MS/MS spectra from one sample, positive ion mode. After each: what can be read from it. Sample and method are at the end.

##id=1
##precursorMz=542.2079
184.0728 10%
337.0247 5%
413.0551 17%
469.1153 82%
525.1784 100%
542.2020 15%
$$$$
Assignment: Formula candidates: C34H28N3O4+ (score 0.10, explains 94%). Retention time: 1.0 min.

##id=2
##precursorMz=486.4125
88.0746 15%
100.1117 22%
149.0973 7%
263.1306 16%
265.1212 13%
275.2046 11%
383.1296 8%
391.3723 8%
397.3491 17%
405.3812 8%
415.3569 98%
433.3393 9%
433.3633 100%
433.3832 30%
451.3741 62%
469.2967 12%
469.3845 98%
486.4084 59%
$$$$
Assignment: Low-mass fragments fit 149.0973 C10H13O+, 100.1117 C6H14N+, 88.0746 C4H10NO+. Retention time: 1.1 min.

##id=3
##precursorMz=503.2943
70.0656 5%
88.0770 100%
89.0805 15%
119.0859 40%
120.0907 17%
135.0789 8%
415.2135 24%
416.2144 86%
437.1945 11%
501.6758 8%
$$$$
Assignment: Low-mass fragments fit 119.0859 C9H11+, 88.0770 C4H10NO+. Retention time: 0.7 min.

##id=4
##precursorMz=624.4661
89.0601 1% C4H9O2+
100.1122 5% C6H14N+
121.1005 3% C9H13+
133.0864 4% C6H13O3+
135.1170 1% C10H15+
163.1460 4%
177.1152 1%
195.1237 8% C8H19O5+
219.2096 8% C16H27+
239.1499 11% C10H23O6+
283.1750 9% C12H27O7+
327.1949 4% C21H27O3+
371.2260 1% C16H35O9+
564.2717 1%
564.3071 1%
607.4534 3%
622.4703 1%
624.4675 100% C32H66NO10+ precursor
$$$$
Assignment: Best ion formula, uncertain: C32H66NO10+. Confidence 0.54. Retention time: 1.0 min.

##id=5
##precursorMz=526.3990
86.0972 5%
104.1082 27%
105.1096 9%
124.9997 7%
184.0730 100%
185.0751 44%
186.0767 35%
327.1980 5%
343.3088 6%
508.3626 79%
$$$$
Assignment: Low-mass fragments fit 104.1082 C5H14NO+, 86.0972 C5H12N+. Possible markers: 104.1082 (choline). Retention time: 2.5 min.

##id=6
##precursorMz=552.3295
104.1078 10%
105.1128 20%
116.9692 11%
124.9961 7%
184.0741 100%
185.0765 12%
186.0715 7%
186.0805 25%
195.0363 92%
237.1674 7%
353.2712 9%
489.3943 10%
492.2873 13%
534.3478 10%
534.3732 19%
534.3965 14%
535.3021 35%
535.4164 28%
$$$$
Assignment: Low-mass fragments fit 105.1128 C3H13N4+, 104.1078 C5H14NO+. Formula candidates: C23H44F2N7O6+ (score 0.31, explains 70%). Retention time: 2.6 min.

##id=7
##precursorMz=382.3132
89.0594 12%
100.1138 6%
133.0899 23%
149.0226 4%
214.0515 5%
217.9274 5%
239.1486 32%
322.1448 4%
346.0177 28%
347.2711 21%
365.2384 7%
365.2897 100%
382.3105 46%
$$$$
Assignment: Neutral losses: NH3 to 365.2897. Low-mass fragments fit 89.0594 C4H9O2+. Retention time: 1.0 min.

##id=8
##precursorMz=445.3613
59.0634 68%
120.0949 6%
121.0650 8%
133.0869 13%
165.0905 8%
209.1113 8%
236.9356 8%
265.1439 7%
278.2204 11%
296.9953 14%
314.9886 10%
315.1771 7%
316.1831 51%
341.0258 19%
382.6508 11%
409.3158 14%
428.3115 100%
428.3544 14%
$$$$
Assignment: The ion is C24H49N2O5+. This ion alone may not settle the call. Retention time: 1.2 min.

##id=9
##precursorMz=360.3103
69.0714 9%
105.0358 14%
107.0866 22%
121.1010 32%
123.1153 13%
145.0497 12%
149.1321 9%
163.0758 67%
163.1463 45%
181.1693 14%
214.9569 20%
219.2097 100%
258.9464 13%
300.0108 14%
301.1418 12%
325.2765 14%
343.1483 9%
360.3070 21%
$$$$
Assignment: Best ion formula, uncertain: C20H42NO4+. The call may need more than this one scan. Some main peaks are unassigned, so the spectrum may be mixed. Retention time: 1.2 min.

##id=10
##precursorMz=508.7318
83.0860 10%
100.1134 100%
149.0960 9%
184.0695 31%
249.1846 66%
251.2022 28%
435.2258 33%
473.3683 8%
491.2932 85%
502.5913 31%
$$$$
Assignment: Low-mass fragments fit 100.1134 C6H14N+, 83.0860 C6H11+. Retention time: 2.0 min.

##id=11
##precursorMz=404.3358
81.0714 5%
107.0862 14% C8H11+
109.1024 10% C8H13+
121.1025 36% C9H13+
123.1162 10% C9H15+
135.1171 21% C10H15+
149.1296 9%
149.1385 6%
151.0949 35%
163.1482 44% C12H19+
177.1633 7% C13H21+
181.1589 5% C12H21O+
219.2082 100%
237.2242 6%
281.2471 14%
369.3004 26% C22H41O4+ (H2O + NH3 lost)
387.3223 7%
404.3361 95% C22H46NO5+ precursor
$$$$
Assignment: C22H46NO5+; most likely C22H42O5 as [M+NH4]+. No structure assigned. Confidence 0.80. Retention time: 1.2 min.

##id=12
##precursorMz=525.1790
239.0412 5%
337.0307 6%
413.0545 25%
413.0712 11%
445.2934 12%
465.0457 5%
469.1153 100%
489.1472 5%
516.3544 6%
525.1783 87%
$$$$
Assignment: Formula candidates: C26H29N4O6S+ (score 0.17, explains 51%). Retention time: 1.0 min.

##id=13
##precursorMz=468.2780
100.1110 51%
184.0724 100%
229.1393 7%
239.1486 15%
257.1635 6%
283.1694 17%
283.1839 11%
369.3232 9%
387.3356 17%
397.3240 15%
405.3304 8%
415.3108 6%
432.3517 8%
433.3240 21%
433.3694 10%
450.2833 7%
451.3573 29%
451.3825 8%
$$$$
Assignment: Low-mass fragments fit 100.1110 C6H14N+. Retention time: 0.9 min.

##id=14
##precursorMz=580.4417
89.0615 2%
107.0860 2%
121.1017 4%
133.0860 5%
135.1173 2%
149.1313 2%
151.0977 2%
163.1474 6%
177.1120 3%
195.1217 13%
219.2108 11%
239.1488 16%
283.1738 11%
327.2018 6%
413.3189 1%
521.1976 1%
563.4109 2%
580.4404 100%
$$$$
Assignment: Low-mass fragments fit 135.1173 C10H15+, 121.1017 C9H13+, 107.0860 C8H11+. Retention time: 1.1 min.

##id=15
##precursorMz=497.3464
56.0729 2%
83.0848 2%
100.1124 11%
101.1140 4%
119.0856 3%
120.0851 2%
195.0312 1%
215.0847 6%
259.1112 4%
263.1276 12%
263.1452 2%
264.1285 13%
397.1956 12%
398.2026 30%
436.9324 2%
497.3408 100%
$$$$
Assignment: Low-mass fragments fit 119.0856 C9H11+, 100.1124 C6H14N+, 83.0848 C6H11+. Retention time: 1.1 min.

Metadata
Organism or sample type: Homo sapiens
Run details: clinical group: healthy control; method: positive mode QTOF; material: fasted plasma
Data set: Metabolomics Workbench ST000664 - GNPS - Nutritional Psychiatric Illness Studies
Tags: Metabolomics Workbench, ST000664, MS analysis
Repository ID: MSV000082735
